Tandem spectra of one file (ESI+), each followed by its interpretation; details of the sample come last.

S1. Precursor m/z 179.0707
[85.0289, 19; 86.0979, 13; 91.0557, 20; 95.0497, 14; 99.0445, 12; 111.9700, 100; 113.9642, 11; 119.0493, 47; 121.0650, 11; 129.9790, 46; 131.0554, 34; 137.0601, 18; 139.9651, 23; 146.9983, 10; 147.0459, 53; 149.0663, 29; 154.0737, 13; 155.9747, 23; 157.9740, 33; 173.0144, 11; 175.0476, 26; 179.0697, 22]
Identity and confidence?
Mass differences fit CH4O to 147.0459, C2H2O to 137.0601, C2H4O2 to 119.0493. By mass alone: 121.0650 C8H9O+, 99.0445 C5H7O2+, 95.0497 C6H7O+, 85.0289 C4H5O2+. Eluted at 31 s.

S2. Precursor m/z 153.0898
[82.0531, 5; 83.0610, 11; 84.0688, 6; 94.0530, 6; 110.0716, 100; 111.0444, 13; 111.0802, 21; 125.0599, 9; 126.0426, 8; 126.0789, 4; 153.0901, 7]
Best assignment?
C9H13O2+; most likely C9H12O2 as [M+H]+. No structure assigned. Eluted at 4 s.

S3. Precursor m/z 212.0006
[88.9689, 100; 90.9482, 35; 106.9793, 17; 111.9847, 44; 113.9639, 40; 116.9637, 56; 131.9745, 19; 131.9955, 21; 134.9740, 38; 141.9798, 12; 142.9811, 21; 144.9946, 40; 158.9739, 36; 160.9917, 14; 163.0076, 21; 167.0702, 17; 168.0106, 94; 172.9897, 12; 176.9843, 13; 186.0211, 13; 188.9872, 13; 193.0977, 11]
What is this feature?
Reads as iron adduct ion (FeC7H10NO3+). Eluted at 33 s.

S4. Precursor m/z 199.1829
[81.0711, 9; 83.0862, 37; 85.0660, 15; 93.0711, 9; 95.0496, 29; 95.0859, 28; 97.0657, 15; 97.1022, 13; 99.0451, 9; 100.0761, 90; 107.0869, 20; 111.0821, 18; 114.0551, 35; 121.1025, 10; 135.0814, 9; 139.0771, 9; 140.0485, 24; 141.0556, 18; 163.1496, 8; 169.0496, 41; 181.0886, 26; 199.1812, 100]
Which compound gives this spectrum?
By mass alone: 100.0761 C5H10NO+, 83.0862 C6H11+. Eluted at 4 s.

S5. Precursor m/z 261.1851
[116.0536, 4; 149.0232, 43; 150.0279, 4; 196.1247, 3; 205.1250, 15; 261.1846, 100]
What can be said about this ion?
Tentative composition C17H25O2+. A better scan would help confirm this. Eluted at 15 s.

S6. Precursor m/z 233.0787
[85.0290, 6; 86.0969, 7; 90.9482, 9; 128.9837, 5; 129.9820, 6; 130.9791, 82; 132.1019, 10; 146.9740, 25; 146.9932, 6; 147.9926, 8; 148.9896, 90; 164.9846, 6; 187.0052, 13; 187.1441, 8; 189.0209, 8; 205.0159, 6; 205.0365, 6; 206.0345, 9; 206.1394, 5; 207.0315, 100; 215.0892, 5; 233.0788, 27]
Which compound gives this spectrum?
Tentative composition C11H14NaO4+. This ion alone may not settle the call. Much of the strong signal is not assigned to this ion. Eluted at 35 s.

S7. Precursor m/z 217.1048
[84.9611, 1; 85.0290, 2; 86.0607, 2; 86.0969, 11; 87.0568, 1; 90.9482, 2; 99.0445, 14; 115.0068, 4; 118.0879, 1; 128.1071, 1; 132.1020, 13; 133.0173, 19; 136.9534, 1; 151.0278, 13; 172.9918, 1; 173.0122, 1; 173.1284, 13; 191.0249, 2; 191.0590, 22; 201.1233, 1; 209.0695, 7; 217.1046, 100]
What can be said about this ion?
By mass alone: 86.0969 C5H12N+, 86.0607 C4H8NO+. Eluted at 32 s.

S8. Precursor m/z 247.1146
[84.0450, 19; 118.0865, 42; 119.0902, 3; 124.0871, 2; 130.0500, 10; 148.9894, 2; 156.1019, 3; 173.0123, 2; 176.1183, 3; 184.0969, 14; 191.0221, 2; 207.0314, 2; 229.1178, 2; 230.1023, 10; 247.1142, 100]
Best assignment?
Unknown. Eluted at 33 s.

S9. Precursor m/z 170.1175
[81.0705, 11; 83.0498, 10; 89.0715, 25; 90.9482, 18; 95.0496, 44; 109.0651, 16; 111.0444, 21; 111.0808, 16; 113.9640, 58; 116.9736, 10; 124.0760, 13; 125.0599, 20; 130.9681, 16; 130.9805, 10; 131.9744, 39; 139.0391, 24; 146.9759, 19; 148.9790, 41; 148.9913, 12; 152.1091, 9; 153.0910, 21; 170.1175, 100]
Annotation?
Ion formula C9H16NO2+; adduct and structure open. Possibly formed in the source. Eluted at 36 s.

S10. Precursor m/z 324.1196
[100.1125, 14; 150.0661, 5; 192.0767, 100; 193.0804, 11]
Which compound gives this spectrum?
Mass differences fit C5H8O4 to 192.0767. By mass alone: 100.1125 C6H14N+. Formula candidates: C14H18N3O6+, score 0.29. Eluted at 33 s.

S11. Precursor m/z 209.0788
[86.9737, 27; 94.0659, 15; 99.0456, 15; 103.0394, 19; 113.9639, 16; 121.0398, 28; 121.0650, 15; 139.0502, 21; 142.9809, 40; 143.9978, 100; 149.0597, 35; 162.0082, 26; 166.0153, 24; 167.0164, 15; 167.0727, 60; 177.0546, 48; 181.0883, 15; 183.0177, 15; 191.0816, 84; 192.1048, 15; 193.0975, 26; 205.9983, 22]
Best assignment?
By mass alone: 139.0502 C6H7N2O2+, 103.0394 C4H7O3+. Eluted at 31 s.

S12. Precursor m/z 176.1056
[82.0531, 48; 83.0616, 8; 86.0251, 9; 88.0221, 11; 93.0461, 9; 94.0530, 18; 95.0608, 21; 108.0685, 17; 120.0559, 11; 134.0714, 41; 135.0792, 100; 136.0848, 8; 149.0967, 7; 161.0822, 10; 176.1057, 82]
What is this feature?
By mass alone: 134.0714 C7H8N3+, 120.0559 C6H6N3+. Eluted at 3 s.

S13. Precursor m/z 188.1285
[75.0559, 17; 76.0763, 15 = C3H10NO+; 86.0970, 100 = C5H12N+; 95.0496, 7 = C6H7O+; 99.0445, 14 = C5H7O2+; 102.0554, 12 = C4H8NO2+; 105.0388, 13; 113.9639, 6; 130.9791, 10; 132.0619, 8; 132.1020, 51 = C6H14NO2+; 133.0174, 13; 142.0861, 6 = C7H12NO2+; 142.1226, 6 = C8H16NO+; 143.1179, 70; 146.9735, 6; 147.0672, 9; 148.9895, 14; 151.0276, 8; 164.9843, 7; 170.1176, 11 = C9H16NO2+; 188.1281, 67 = precursor]
Identity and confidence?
Ion formula C9H18NO3+; adduct and structure open. Likely class: Carboxylic acids and derivatives. A better scan would help confirm this. Eluted at 35 s.

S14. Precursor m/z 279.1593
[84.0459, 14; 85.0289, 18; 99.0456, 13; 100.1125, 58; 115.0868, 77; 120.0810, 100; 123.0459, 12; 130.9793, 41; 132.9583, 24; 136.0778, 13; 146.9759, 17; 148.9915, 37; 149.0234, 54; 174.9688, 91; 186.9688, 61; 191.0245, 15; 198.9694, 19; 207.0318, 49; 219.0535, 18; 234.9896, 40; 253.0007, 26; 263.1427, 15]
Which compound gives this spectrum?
By mass alone: 120.0810 C8H10N+, 115.0868 C5H11N2O+, 100.1125 C6H14N+, 85.0289 C4H5O2+. Eluted at 31 s.

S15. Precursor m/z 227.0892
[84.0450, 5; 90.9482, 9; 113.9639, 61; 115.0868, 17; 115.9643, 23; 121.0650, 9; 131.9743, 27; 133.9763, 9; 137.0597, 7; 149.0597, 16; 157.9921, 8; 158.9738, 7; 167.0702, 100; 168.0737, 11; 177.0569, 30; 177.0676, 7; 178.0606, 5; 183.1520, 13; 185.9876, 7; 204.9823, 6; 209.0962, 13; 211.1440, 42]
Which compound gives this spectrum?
C11H15O5+; most likely C11H14O5 as [M+H]+. No structure assigned. Much of the strong signal is not assigned to this ion. Eluted at 31 s.

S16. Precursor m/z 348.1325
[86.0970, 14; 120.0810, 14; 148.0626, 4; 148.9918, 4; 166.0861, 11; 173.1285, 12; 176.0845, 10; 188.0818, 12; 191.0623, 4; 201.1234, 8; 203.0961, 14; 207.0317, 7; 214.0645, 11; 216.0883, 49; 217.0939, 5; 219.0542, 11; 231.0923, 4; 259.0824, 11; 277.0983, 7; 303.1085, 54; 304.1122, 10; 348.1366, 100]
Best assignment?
By mass alone: 120.0810 C8H10N+, 86.0970 C5H12N+. Eluted at 34 s.

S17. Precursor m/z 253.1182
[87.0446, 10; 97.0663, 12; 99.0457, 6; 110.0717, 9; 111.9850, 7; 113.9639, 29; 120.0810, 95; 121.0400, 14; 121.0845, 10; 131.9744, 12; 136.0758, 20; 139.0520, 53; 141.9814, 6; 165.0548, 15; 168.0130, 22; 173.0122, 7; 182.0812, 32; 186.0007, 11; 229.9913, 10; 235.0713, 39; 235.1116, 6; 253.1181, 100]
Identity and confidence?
C12H17N2O4+; most likely C12H16N2O4 as [M+H]+. No structure assigned. Eluted at 34 s.

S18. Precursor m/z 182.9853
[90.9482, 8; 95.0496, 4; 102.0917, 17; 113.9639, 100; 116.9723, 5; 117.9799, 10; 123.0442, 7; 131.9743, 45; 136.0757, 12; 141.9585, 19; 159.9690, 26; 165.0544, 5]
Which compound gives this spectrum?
Likely inorganic or metal-containing ion. Eluted at 33 s.

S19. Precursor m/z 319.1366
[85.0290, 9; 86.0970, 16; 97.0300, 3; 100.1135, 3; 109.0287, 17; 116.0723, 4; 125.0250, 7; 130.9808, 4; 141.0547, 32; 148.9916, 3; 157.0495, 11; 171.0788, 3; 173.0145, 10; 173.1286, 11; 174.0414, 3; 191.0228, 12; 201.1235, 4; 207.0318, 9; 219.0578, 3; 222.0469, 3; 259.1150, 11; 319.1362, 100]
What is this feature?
Reads as magnesium adduct ion (MgC14H24O5Na+). Eluted at 34 s.

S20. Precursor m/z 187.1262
[83.0868, 21; 88.0221, 100 = C3H6NS+; 142.0705, 5; 187.1264, 61 = precursor]
What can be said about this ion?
[M+H]+ of C9H18N2S, probably 3-cyclohexyl-1,1-dimethylthiourea, CN(C)C(=S)NC1CCCCC1. A better scan would help confirm this. Eluted at 15 s.
Candidates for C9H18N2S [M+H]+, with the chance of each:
0.71 3-cyclohexyl-1,1-dimethylthiourea, CN(C)C(=S)NC1CCCCC1
0.29 something else

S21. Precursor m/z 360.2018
[85.0298, 10; 86.0970, 31; 89.0603, 31 = C4H9O2+; 120.0810, 100; 121.0845, 12; 127.0406, 5; 133.0861, 21; 145.0498, 6 = C6H9O4+; 157.0836, 11; 160.0305, 6; 166.0863, 88 = C9H12NO2+; 167.0902, 10; 187.1468, 5; 195.1228, 66 = C8H19O5+; 196.1262, 7; 201.1235, 8; 207.0348, 7; 215.1391, 6; 228.1205, 39; 244.0898, 5; 262.1006, 8; 301.1420, 6]
Identity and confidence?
Tentative composition C17H30NO7+. A better scan would help confirm this. Eluted at 36 s.

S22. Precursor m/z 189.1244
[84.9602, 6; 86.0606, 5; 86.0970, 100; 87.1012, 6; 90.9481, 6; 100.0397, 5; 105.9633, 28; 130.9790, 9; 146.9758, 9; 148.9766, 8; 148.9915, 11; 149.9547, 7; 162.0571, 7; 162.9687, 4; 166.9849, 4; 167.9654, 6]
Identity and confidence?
By mass alone: 86.0970 C5H12N+, 86.0606 C4H8NO+. Eluted at 32 s.

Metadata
Listed for the study as a whole: Homo sapiens, environmental samples
Mass spectrometer: Orbitrap (Q-Exactive)
Preparation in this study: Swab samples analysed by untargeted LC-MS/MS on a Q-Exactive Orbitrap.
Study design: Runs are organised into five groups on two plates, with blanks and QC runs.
Sample metadata: material: swab
